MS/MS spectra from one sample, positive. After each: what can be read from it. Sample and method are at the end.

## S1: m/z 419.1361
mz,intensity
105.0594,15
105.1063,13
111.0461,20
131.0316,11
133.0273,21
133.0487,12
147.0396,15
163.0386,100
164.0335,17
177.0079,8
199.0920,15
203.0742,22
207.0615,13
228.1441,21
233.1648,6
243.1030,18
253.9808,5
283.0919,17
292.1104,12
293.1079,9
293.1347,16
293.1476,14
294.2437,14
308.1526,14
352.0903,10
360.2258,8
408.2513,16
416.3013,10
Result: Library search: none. Formula candidates: C19H23N4O5S+ 0.09. Losses from the precursor: C6H8O6 to 243.1030. Low-mass fragments fit 111.0461 C6H7O2+. Retention 6.4 min.

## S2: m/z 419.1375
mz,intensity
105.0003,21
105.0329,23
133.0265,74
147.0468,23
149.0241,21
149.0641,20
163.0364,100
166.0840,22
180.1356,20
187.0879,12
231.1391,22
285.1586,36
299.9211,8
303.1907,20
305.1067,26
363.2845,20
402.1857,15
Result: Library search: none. Formula candidates: C19H23N4O5S+ 0.22. Retention 6.4 min.

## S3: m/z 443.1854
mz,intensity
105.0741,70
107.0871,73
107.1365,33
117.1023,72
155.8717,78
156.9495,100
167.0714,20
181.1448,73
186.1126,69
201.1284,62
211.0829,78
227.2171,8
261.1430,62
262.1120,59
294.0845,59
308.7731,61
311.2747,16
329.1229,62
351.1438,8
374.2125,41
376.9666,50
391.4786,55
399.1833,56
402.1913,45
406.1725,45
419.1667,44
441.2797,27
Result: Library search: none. No confident formula. Low-mass fragments fit 117.1023 C5H13N2O+, 107.0871 C8H11+. Retention 6.7 min.

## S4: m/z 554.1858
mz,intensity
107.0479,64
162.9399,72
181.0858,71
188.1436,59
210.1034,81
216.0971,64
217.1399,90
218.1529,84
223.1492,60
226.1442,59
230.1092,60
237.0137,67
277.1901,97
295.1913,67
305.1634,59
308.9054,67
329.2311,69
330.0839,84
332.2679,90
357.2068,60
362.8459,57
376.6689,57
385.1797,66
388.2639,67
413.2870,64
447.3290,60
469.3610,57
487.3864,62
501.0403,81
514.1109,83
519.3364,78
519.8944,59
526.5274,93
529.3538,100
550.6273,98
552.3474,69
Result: Best ion formula, uncertain: C25H32NO13+. Retention 6.7 min.

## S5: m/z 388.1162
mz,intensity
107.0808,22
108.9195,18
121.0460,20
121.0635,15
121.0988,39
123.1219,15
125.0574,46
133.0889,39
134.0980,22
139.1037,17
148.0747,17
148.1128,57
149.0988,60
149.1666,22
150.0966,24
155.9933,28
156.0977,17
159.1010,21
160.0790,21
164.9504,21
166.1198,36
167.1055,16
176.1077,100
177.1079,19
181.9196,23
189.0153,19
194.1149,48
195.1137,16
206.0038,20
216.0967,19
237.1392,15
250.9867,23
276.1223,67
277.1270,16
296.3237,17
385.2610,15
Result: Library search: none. Formula candidates: C15H22N3O7S+ 0.14. Retention 6.8 min.

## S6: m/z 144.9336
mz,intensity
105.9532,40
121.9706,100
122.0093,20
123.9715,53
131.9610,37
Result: Likely inorganic or metal-containing ion. This scan alone may not settle the call. Retention 7.6 min.

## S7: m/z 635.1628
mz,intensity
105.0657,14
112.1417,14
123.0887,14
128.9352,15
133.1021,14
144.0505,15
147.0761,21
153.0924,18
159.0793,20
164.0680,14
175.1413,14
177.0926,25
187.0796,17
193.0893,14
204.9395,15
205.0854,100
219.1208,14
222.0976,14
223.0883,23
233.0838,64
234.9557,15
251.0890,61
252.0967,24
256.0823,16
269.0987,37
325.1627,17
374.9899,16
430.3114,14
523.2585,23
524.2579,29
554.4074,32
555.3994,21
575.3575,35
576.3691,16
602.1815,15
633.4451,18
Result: Best ion formula, uncertain: C27H32NaO16+. This scan alone may not settle the call. Retention 7.7 min.

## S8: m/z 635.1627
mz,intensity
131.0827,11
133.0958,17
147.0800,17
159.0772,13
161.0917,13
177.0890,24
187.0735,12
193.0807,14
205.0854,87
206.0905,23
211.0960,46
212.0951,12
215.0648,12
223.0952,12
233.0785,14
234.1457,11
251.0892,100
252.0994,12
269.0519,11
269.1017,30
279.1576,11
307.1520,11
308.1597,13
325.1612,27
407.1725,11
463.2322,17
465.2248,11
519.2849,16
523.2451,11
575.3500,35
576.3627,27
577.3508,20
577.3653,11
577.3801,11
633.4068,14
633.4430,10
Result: Best ion formula, uncertain: C27H32NaO16+. This scan alone may not settle the call. Retention 7.7 min.
Annotated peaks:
  159.0772 C9H12NaO+
  177.0890 C9H14NaO2+
  187.0735 C10H12NaO2+
  233.0785 C11H14NaO4+

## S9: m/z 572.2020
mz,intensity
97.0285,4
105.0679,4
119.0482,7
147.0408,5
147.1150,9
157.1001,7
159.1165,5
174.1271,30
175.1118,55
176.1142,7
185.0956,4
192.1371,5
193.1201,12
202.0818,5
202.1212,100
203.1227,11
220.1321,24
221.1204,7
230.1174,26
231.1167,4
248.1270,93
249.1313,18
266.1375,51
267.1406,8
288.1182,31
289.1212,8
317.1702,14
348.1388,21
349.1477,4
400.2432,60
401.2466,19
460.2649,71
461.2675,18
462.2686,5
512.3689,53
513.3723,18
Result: Best ion formula, uncertain: C25H34NO14+. This scan alone may not settle the call. Retention 8.2 min.
Annotated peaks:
  119.0482 C8H7O+
  157.1001 C12H13+
  159.1165 C12H15+
  174.1271 C12H16N+
  175.1118 C12H15O+
  185.0956 C13H13O+
  192.1371 C12H18NO+
  220.1321 C13H18NO2+
  230.1174 C14H16NO2+
  231.1167 C18H15+
  248.1270 C14H18NO3+
  266.1375 C14H20NO4+

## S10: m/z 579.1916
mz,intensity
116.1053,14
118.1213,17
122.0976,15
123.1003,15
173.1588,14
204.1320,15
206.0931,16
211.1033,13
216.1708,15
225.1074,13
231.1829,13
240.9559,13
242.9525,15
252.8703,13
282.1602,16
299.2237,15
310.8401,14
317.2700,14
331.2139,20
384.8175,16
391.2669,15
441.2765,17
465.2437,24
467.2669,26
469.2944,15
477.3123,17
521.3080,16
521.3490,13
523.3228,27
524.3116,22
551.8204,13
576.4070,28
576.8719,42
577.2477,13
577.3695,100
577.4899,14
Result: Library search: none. No confident formula. Low-mass fragments fit 122.0976 C8H12N+, 118.1213 C6H16NO+. Retention 8.2 min.

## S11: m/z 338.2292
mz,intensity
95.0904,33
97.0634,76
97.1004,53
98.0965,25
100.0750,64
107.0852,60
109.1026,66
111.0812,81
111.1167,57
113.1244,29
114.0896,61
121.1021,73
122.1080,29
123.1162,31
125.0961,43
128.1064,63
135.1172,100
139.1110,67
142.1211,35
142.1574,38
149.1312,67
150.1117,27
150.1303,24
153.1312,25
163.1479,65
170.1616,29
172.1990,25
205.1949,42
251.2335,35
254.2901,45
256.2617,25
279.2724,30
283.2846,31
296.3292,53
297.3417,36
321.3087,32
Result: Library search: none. Formula candidates: C19H32NO4+ 0.32. Low-mass fragments fit 150.1117 C6H16NO3+, 121.1021 C9H13+, 111.1167 C8H15+, 109.1026 C8H13+, 98.0965 C6H12N+, 97.1004 C7H13+. Retention 8.3 min.

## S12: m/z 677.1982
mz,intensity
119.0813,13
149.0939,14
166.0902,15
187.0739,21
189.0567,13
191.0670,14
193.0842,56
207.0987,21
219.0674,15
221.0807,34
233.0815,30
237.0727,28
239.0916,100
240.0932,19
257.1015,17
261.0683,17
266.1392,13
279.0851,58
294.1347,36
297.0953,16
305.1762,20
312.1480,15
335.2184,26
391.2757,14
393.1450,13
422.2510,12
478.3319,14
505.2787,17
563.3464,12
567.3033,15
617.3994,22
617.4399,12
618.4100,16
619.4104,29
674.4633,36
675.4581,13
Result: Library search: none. Formula candidates: C22H37N4O20+ 0.10. Retention 8.4 min.

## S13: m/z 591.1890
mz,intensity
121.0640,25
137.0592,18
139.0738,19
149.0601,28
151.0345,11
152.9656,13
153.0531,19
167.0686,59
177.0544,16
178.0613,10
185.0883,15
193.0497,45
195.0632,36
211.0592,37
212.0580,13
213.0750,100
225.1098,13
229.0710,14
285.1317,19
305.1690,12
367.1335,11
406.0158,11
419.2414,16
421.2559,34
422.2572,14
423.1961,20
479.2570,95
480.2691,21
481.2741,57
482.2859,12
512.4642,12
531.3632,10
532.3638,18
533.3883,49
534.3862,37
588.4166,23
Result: Best ion formula, uncertain: C23H36NaO16+. Retention 8.4 min.
Annotated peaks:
  149.0601 C9H9O2+
  152.9656 C2HO8+
  153.0531 C6H10NaO3+
  167.0686 C7H12NaO3+
  195.0632 C8H12NaO4+
  225.1098 C10H18NaO4+
  367.1335 C16H24NaO8+
  423.1961 C20H32NaO8+

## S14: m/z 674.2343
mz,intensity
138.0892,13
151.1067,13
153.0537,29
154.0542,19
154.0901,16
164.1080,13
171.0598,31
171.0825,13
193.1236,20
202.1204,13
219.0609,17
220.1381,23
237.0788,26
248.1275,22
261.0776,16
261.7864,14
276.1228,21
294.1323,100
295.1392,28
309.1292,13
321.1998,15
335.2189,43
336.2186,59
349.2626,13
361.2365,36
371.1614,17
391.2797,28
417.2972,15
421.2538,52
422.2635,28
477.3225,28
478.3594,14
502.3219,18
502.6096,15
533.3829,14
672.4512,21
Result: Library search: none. No confident formula. Low-mass fragments fit 151.1067 C5H15N2O3+. Retention 8.4 min.

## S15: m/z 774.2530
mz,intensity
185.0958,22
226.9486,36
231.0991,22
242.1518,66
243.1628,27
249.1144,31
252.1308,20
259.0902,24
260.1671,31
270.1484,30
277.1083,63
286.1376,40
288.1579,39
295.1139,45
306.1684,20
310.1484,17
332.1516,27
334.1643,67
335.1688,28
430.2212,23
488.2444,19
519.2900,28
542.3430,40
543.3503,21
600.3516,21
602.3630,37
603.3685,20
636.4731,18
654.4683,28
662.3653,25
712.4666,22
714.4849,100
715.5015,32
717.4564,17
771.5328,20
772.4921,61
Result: Best ion formula, uncertain: C33H44NO20+. This scan alone may not settle the call. Retention 8.4 min.
Annotated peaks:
  185.0958 C13H13O+
  249.1144 C14H17O4+
  260.1671 C16H22NO2+
  270.1484 C17H20NO2+
  277.1083 C15H17O5+
  295.1139 C22H15O+
  310.1484 C12H24NO8+
  332.1516 C18H22NO5+
  334.1643 C18H24NO5+
  430.2212 C24H32NO6+
  488.2444 C30H34NO5+

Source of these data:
Acquired on: maXis
Material: natural product library compound MLS001049111
Run type: standard
Method: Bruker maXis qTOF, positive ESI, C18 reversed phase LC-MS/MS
Study: NIH Natural Products Library
